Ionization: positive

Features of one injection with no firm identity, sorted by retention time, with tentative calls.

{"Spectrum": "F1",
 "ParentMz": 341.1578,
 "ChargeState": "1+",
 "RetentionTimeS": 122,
 "peakList": [[64.9779, 9], [97.0648, 9, "C6H9O+"], [115.0757, 15, "C6H11O2+"], [156.9993, 7], [181.0836, 29, "C8H14NaO3+"], [209.0796, 27, "C9H14NaO4+"], [253.1418, 13, "C12H22NaO4+ loss of C3H4O3"], [267.1224, 8], [341.1576, 100, "C15H26NaO7+ precursor"]]}
Interpretation: Tentative composition C15H26NaO7+. A better scan would help confirm this. (p = 0.71)

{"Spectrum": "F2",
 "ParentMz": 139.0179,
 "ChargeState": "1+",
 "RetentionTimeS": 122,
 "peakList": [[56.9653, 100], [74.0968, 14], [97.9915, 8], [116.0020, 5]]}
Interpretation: Reads as inorganic or metal-containing ion. (p = 0.80)

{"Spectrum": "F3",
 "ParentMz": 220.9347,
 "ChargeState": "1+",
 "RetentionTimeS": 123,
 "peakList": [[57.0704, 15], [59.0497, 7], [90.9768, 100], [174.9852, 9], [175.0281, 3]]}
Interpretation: No formula scored well. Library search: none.

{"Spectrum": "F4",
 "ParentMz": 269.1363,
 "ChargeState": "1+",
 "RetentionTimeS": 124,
 "peakList": [[57.0340, 4, "C3H5O+"], [57.0705, 3, "C4H9+"], [67.0546, 6, "C5H7+"], [69.0703, 7, "C5H9+"], [81.0338, 4, "C5H5O+"], [81.0703, 6, "C6H9+"], [83.0860, 4, "C6H11+"], [93.0703, 5, "C7H9+"], [95.0856, 17, "C7H11+"], [97.0649, 6, "C6H9O+"], [105.0337, 15, "C7H5O+"], [109.0648, 4, "C7H9O+"], [109.1016, 10, "C8H13+"], [121.1014, 8, "C9H13+"], [123.0419, 15, "C5H8NaO2+"], [123.0802, 22, "C8H11O+"], [133.1013, 5, "C10H13+"], [149.0967, 5, "C10H13O+"], [159.1178, 4], [165.0911, 20, "C10H13O2+"], [181.0840, 7, "C8H14NaO3+ loss of C4H8O2"], [181.1006, 5], [209.1178, 8, "C12H17O3+ loss of H5NaO2"], [245.0691, 5], [251.2009, 17], [269.1363, 100, "C12H22NaO5+ precursor"]]}
Interpretation: Tentative composition C12H22NaO5+. A better scan would help confirm this. (p = 0.78)

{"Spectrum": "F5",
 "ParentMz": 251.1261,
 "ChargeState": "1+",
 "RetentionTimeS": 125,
 "peakList": [[57.0705, 5, "C4H9+"], [59.0496, 50, "C3H7O+"], [74.9657, 5], [78.1052, 5], [78.9262, 4], [81.0705, 6, "C6H9+"], [88.0762, 5], [95.0856, 6, "C7H11+"], [97.0652, 5, "C6H9O+"], [101.0599, 65, "C5H9O2+"], [107.9410, 5], [117.0907, 7, "C6H13O2+"], [119.0868, 6, "C9H11+"], [121.1008, 6, "C9H13+"], [149.0601, 6, "C9H9O2+"], [163.1093, 6, "C9H16NaO+ loss of C3H4O3"], [169.1234, 6, "C10H17O2+ loss of C2H3NaO2"], [191.0701, 74], [193.0838, 23, "C9H14NaO3+ loss of C3H6O"], [215.1057, 5], [233.0816, 7], [233.1182, 9], [233.1554, 6], [251.1254, 100, "C12H20NaO4+ precursor"]]}
Interpretation: Tentative composition C12H20NaO4+. A better scan would help confirm this. (p = 0.78)

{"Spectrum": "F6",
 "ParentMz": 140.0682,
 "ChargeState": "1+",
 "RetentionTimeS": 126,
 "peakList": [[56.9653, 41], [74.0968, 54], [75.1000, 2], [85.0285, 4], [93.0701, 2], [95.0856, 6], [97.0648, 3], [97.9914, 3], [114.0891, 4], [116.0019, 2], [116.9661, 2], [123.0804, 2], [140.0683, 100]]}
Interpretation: No formula scored well. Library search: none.

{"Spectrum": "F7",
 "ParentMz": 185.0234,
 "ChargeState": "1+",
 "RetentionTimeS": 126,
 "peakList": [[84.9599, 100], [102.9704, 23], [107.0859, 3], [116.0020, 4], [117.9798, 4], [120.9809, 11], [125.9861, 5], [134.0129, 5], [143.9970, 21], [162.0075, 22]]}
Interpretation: Reads as calcium adduct ion (CaC5H9N2O3+). (p = 0.93)

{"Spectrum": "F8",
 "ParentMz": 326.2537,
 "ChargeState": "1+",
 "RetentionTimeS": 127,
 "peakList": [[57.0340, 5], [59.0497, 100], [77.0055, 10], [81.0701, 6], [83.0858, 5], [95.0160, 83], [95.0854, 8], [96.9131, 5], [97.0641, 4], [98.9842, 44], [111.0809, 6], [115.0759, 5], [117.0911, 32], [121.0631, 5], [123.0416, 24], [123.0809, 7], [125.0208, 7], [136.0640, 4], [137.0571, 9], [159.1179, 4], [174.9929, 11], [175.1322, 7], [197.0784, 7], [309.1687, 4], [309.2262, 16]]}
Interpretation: Tentatively PPG (5), CC(O)COC(C)COC(C)COC(C)COC(C)CO (C15H32O6, [M+NH4]+). Some main peaks are unassigned, so the spectrum may be mixed.

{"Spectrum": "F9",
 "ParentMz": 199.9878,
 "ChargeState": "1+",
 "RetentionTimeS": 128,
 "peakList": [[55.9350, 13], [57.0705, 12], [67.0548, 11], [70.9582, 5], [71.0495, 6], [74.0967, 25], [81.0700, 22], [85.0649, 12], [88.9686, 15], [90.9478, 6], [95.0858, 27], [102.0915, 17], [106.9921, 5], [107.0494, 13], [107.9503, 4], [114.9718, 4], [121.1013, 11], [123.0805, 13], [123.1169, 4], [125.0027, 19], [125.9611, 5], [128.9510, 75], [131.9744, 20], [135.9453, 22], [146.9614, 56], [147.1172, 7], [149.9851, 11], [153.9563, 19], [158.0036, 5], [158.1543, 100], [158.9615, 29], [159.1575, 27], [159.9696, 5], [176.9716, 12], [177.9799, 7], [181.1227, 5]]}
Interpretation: Reads as inorganic or metal-containing ion. (p = 0.80)

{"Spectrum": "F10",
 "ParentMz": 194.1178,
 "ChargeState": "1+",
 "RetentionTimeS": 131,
 "peakList": [[58.0656, 16, "C3H8N+"], [89.0598, 5], [95.0493, 2], [107.0492, 3, "C7H7O+ loss of C4H9NO"], [111.9684, 2], [135.0441, 51, "C8H7O2+ loss of C3H9N"], [135.1170, 2, "C10H15+ loss of CHNO2"], [167.0705, 2], [194.1177, 100, "C11H16NO2+ precursor"]]}
Interpretation: Tentatively (4-carboxyphenyl)methyl-trimethylazanium, C[N+](C)(C)Cc1ccc(C(=O)O)cc1 (C11H16NO2, [M]+). (p = 0.57).
Structure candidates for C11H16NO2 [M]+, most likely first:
(4-carboxyphenyl)methyl-trimethylazanium, C[N+](C)(C)Cc1ccc(C(=O)O)cc1 0.57
(3-carboxyphenyl)methyl-trimethylazanium, C[N+](C)(C)Cc1cccc(C(=O)O)c1 0.06
something else 0.37

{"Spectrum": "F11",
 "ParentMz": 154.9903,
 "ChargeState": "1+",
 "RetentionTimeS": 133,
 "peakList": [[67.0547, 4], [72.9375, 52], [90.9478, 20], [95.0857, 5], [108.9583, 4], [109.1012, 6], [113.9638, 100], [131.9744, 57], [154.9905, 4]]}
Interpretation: Reads as inorganic or metal-containing ion. (p = 0.80)

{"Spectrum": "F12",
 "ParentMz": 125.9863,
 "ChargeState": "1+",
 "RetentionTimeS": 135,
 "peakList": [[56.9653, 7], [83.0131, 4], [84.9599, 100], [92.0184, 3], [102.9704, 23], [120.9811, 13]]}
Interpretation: Reads as calcium adduct ion (CaC3H4NO2+). (p = 0.65)

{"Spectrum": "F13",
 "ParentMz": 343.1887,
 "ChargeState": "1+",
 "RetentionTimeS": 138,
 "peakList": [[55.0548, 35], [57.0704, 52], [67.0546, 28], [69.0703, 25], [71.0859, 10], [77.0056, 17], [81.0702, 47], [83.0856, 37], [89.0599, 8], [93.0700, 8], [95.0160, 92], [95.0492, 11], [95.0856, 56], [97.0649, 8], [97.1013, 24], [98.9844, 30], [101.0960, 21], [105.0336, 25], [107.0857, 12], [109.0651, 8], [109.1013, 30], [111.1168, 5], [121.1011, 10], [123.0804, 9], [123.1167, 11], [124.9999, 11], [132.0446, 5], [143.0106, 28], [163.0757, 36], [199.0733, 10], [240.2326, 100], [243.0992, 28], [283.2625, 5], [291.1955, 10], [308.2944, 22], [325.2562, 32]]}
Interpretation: No formula scored well. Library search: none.

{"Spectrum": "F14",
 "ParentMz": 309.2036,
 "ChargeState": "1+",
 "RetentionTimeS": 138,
 "peakList": [[57.0704, 4, "C4H9+"], [59.0496, 3, "C3H7O+"], [67.0546, 1, "C5H7+"], [69.0702, 2, "C5H9+"], [71.0859, 2, "C5H11+"], [81.0699, 4, "C6H9+"], [83.0858, 1, "C6H11+"], [85.1012, 1, "C6H13+"], [89.0601, 1], [93.0696, 3, "C7H9+"], [95.0494, 1, "C6H7O+"], [95.0855, 6, "C7H11+"], [97.0650, 1, "C6H9O+"], [97.1017, 1, "C7H13+"], [99.0441, 1, "C5H7O2+"], [107.0851, 1, "C8H11+"], [109.0650, 1, "C7H9O+"], [109.1012, 4, "C8H13+"], [113.0602, 1, "C6H9O2+"], [119.0857, 1, "C9H11+"], [121.1012, 2, "C9H13+"], [123.0241, 12], [123.0809, 5, "C8H11O+"], [123.1167, 1, "C9H15+"], [135.1167, 1, "C10H15+"], [147.1170, 1, "C11H15+"], [149.0956, 1, "C10H13O+"], [153.0917, 1, "C9H13O2+"], [165.0906, 1, "C10H13O2+"], [179.1059, 1], [213.0555, 1], [251.1643, 1], [273.1846, 3], [286.1097, 3], [291.1951, 6, "C16H28NaO3+ loss of H2O"], [309.2032, 100, "C16H30NaO4+ precursor"]]}
Interpretation: Tentative composition C16H30NaO4+. (p = 0.59)

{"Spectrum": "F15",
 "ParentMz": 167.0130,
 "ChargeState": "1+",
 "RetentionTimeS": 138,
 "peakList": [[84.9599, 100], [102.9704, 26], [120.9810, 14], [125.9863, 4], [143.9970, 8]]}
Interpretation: Reads as inorganic or metal-containing ion. (p = 0.80)

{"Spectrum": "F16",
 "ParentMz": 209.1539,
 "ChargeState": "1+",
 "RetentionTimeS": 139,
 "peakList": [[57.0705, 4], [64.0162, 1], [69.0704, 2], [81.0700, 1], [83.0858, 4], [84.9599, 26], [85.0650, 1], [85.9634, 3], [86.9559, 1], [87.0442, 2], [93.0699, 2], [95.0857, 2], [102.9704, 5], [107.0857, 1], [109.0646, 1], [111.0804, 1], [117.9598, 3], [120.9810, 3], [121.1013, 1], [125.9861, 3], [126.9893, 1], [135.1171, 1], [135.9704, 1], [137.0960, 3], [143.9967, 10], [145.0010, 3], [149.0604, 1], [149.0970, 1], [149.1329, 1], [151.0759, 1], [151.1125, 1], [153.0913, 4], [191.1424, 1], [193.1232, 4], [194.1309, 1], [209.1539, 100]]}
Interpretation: Ion C13H21O2+, likely [M+H]+ of C13H20O2; structure open.
